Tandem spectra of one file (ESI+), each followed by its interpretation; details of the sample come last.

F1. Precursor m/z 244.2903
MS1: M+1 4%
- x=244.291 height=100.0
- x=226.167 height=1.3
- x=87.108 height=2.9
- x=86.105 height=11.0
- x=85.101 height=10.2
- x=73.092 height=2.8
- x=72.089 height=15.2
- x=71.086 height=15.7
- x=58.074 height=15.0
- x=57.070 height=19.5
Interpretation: Ion formula probably C16H36N+. What was isolated is the M+2 isotope of that ion. It comes off at 637 s.

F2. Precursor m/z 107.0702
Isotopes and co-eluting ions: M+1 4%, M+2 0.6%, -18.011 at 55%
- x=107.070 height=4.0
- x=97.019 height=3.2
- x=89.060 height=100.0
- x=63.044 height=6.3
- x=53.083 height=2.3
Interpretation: Likely formula C4H10O3 ([M+H]+, ion C4H11O3+). Confidence 0.77. It comes off at 622 s.
Ranked candidates for C4H10O3 [M+H]+: Diethylene glycol, OCCOCCO (0.37) | 1,2,4-Butanetriol, OCCC(O)CO (0.22) | 3-methoxypropane-1,2-diol, COCC(O)CO (0.12) | 1-Deoxy-threitol, CC(O)C(O)CO (0.08) | something else (0.21)
Peak formulas, by exact mass: 63.044 C2H7O2+ (loss of C2H4O) | 89.060 C4H9O2+ (loss of H2O) | 107.070 C4H11O3+ (precursor)

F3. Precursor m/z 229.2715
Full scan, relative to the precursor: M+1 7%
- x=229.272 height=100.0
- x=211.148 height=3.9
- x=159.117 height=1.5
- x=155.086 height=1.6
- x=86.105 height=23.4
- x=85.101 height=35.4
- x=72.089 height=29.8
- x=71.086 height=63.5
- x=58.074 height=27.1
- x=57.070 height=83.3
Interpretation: Composition C15H34N+; not identified further. Likely class: Organonitrogen compounds. What was isolated is the M+1 isotope of that ion. Confidence 0.98. It comes off at 648 s.

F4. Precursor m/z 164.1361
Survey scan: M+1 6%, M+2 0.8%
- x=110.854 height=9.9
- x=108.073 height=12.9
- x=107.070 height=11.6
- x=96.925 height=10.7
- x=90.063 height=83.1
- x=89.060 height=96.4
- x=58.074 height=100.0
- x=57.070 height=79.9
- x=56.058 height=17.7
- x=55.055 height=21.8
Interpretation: Mass differences fit C4H8 to 108.073. It comes off at 636 s.

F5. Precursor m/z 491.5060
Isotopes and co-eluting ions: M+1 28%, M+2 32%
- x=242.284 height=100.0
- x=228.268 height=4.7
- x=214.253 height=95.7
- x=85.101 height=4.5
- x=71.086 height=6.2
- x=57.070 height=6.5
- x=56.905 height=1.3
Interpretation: Formula candidates: C31H63N4+ (96% of fragment height). Low-mass fragments fit 71.086 C5H11+, 57.070 C4H9+. It comes off at 658 s.

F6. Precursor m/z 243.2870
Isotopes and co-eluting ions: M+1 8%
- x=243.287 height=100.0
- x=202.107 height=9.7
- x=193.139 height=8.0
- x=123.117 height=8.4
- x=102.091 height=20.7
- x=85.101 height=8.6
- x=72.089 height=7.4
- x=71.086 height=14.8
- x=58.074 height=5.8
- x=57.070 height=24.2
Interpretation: Composition C16H36N+; not identified further. What was isolated is the M+1 isotope of that ion. It comes off at 618 s.

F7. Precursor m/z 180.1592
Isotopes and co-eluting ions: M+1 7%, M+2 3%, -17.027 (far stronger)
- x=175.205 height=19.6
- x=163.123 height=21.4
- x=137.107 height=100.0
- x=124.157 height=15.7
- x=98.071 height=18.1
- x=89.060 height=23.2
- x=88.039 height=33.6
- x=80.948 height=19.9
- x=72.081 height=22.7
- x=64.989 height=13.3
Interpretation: Not annotated. It comes off at 620 s.

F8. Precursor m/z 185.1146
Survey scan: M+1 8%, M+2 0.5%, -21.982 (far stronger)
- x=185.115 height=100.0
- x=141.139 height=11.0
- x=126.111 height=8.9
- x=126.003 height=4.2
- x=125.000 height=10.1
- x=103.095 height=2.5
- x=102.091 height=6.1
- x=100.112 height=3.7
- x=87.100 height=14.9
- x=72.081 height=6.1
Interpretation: Not annotated. It comes off at 651 s.

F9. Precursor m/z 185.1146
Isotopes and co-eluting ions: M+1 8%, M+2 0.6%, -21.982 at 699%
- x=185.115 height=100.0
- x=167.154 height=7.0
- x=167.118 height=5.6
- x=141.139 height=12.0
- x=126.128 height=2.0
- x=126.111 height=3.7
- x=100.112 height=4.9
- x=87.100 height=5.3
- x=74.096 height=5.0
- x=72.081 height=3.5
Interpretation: Low-mass fragments fit 74.096 C4H12N+. It comes off at 629 s.

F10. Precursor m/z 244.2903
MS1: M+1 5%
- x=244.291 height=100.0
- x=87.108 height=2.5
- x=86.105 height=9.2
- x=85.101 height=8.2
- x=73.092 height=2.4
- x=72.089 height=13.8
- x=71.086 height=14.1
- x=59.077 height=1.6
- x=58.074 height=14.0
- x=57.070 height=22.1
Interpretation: Composition C16H36N+; not identified further. What was isolated is the M+2 isotope of that ion. Confidence 0.90. It comes off at 656 s.

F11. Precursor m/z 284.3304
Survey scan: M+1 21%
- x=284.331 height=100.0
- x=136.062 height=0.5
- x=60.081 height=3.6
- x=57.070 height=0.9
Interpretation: [M]+ of C19H42N; probably cetrimonium, CCCCCCCCCCCCCCCC[N+](C)(C)C or a near isomer. Likely class: Organonitrogen compounds. Confidence 0.74. It comes off at 632 s.
Ranked candidates for C19H42N [M]+: cetrimonium, CCCCCCCCCCCCCCCC[N+](C)(C)C (0.48) | hexadecan-8-yl(trimethyl)azanium, CCCCCCCCC(CCCCCCC)[N+](C)(C)C (0.03) | something else (0.49)
Peak formulas, by exact mass: 57.070 C4H9+ | 60.081 C3H10N+ | 284.331 C19H42N+ (precursor)

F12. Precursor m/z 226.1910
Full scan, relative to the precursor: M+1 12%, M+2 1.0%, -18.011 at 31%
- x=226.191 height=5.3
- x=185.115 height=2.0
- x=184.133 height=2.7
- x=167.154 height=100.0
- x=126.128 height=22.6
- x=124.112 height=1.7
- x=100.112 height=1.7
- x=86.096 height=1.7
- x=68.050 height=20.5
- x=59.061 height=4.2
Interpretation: Ion formula probably C12H24N3O+. Another ion of the same compound would help confirm this. Confidence 0.84. It comes off at 628 s.
Peak formulas, by exact mass: 59.061 C2H7N2+ | 68.050 C4H6N+ | 126.128 C8H16N+ | 167.154 C10H19N2+ (loss of C2H5NO) | 226.191 C12H24N3O+ (precursor)

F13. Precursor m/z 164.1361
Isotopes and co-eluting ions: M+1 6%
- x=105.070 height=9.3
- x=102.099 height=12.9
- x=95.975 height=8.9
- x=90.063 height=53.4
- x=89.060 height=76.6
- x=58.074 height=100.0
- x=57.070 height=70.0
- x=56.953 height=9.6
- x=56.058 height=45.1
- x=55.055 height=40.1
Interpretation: No confident match or formula. It comes off at 651 s.

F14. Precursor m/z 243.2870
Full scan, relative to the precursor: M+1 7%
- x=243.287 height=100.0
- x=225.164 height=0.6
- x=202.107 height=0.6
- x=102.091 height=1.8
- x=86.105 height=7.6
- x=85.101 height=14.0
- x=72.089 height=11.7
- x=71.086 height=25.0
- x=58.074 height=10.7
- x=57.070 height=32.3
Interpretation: Composition C16H36N+; not identified further. Likely class: Organonitrogen compounds. What was isolated is the M+1 isotope of that ion. Confidence 0.98. It comes off at 631 s.

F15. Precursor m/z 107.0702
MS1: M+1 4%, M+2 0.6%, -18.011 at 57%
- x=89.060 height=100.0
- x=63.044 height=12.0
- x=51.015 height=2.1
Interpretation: Likely formula C4H10O3 ([M+H]+, ion C4H11O3+). Confidence 0.77. It comes off at 643 s.
Ranked candidates for C4H10O3 [M+H]+: Diethylene glycol, OCCOCCO (0.41) | 1,2,4-Butanetriol, OCCC(O)CO (0.19) | 1-Deoxy-threitol, CC(O)C(O)CO (0.09) | 3-methoxypropane-1,2-diol, COCC(O)CO (0.09) | something else (0.22)
Peak formulas, by exact mass: 63.044 C2H7O2+ (loss of C2H4O) | 89.060 C4H9O2+ (loss of H2O)

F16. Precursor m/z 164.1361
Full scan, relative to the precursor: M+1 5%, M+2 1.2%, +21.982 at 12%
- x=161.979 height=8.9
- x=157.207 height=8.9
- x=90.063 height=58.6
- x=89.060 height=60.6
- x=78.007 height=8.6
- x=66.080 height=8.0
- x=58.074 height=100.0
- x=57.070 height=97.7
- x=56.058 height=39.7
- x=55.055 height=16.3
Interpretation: No annotation. It comes off at 622 s.

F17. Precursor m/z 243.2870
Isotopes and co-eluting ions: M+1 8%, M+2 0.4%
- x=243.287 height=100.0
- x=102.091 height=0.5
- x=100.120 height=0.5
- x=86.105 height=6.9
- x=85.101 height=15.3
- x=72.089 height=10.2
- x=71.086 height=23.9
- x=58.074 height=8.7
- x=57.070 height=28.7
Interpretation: Composition C16H36N+; not identified further. Likely class: Organonitrogen compounds. What was isolated is the M+1 isotope of that ion. Confidence 0.98. It comes off at 638 s.

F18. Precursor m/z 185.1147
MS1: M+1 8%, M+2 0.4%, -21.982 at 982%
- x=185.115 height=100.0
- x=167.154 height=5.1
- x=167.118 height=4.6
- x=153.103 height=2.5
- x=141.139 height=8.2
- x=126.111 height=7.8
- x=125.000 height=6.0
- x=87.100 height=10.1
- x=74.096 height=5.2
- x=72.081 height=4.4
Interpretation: Low-mass fragments fit 153.103 C8H13N2O+, 74.096 C4H12N+. It comes off at 643 s.

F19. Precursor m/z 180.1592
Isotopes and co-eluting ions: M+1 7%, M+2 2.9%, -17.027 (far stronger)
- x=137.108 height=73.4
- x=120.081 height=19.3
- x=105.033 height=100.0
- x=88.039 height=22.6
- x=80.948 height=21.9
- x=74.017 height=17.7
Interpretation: No confident match or formula. It comes off at 641 s.

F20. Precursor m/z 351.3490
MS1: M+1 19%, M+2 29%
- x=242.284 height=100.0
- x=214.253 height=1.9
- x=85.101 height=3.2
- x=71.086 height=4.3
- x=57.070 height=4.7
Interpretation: Formula candidates: C21H43N4+ (100% of fragment height). It comes off at 654 s.

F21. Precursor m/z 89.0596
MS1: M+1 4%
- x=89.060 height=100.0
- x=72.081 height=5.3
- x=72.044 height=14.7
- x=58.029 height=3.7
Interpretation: Composition C4H9O2+; not identified further. Another ion of the same compound would help confirm this. It comes off at 641 s.

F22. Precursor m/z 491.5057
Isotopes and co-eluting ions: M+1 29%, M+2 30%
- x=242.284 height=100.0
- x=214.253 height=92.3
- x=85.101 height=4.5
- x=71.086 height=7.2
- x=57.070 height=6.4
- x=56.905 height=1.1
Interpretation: Formula candidates: C31H63N4+ (96% of fragment height). Low-mass fragments fit 71.086 C5H11+, 57.070 C4H9+. It comes off at 642 s.

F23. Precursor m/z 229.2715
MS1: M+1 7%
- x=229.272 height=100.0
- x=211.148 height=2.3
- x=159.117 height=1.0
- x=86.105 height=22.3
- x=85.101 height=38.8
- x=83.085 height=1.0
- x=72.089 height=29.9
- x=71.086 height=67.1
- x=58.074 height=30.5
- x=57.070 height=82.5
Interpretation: Composition C15H34N+; not identified further. Likely class: Organonitrogen compounds. What was isolated is the M+1 isotope of that ion. Confidence 0.98. It comes off at 655 s.

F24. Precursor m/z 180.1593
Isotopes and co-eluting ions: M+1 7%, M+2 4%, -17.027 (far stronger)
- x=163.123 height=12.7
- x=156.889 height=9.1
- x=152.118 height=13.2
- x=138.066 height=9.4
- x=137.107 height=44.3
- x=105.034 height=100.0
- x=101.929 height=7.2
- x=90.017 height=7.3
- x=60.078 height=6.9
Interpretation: No annotation. It comes off at 649 s.

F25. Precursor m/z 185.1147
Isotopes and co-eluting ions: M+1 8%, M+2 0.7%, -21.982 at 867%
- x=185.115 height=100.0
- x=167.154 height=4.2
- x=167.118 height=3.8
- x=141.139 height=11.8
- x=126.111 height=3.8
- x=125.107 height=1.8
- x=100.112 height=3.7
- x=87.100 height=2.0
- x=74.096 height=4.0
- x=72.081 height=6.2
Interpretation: Low-mass fragments fit 125.107 C7H13N2+, 74.096 C4H12N+. It comes off at 636 s.

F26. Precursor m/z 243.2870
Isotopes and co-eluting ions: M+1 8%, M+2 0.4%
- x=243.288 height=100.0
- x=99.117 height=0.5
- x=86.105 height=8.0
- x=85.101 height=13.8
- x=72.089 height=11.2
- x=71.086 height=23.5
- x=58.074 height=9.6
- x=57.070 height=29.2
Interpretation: Composition C16H36N+; not identified further. Likely class: Organonitrogen compounds. What was isolated is the M+1 isotope of that ion. Confidence 0.98. It comes off at 645 s.

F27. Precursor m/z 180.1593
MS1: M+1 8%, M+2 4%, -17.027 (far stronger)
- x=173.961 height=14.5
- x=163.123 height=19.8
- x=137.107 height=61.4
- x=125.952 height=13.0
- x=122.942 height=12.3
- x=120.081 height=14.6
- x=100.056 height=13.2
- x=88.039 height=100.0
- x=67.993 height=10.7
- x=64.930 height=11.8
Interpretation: No annotation. It comes off at 634 s.

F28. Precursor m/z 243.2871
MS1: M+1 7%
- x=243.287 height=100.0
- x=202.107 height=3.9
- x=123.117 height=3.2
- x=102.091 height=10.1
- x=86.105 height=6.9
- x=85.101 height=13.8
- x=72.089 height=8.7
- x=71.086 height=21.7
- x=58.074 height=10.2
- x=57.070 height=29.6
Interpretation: Composition C16H36N+; not identified further. Likely class: Organonitrogen compounds. What was isolated is the M+1 isotope of that ion. Confidence 0.98. It comes off at 624 s.

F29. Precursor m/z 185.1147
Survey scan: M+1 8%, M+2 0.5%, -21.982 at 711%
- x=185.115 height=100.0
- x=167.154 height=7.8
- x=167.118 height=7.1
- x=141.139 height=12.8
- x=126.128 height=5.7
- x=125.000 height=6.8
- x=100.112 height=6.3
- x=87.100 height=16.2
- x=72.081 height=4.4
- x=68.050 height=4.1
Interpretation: Unknown. It comes off at 622 s.

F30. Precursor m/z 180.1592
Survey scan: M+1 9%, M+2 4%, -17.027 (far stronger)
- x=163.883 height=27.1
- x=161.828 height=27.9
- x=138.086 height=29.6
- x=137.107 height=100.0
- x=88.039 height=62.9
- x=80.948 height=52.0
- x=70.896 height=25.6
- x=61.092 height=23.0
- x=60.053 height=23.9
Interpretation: No confident match or formula. It comes off at 627 s.

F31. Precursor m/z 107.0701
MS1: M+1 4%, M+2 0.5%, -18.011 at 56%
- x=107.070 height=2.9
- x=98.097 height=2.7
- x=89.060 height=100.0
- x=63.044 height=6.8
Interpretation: Likely formula C4H10O3 ([M+H]+, ion C4H11O3+). Confidence 0.77. It comes off at 650 s.
Ranked candidates for C4H10O3 [M+H]+: Diethylene glycol, OCCOCCO (0.37) | 1,2,4-Butanetriol, OCCC(O)CO (0.24) | 3-methoxypropane-1,2-diol, COCC(O)CO (0.12) | 1-Deoxy-threitol, CC(O)C(O)CO (0.07) | something else (0.20)
Peak formulas, by exact mass: 63.044 C2H7O2+ (loss of C2H4O) | 89.060 C4H9O2+ (loss of H2O) | 107.070 C4H11O3+ (precursor)

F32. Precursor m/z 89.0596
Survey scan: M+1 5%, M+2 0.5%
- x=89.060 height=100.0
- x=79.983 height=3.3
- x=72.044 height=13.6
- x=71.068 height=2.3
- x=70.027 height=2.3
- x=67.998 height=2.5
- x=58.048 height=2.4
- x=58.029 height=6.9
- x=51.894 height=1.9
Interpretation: Composition C4H9O2+; not identified further. Another ion of the same compound would help confirm this. It comes off at 648 s.

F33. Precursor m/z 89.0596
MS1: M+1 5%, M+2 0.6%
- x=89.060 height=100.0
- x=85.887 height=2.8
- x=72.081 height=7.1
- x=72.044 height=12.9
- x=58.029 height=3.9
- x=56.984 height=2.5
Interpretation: Ion formula probably C4H9O2+. May be an in-source fragment. It comes off at 634 s.

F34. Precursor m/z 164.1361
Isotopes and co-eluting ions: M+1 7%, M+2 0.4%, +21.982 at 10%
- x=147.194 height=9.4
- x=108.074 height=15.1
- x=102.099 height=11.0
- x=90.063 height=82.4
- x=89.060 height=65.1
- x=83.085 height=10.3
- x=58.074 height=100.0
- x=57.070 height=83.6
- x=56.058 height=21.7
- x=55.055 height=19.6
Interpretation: Mass differences fit C4H8 to 108.074. It comes off at 644 s.

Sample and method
Organism: Mus musculus
Instrument: Thermo Exactive Plus Orbitrap
This injection: treatment: medium control (no LPS, complete medium); method: HILIC, positive mode; material: bone marrow-derived macrophages; genotype: wild type; time: 9 h; chromatography: HILIC; XBridge BEH Amide (150 x 2.1mm, 2.5um)
Data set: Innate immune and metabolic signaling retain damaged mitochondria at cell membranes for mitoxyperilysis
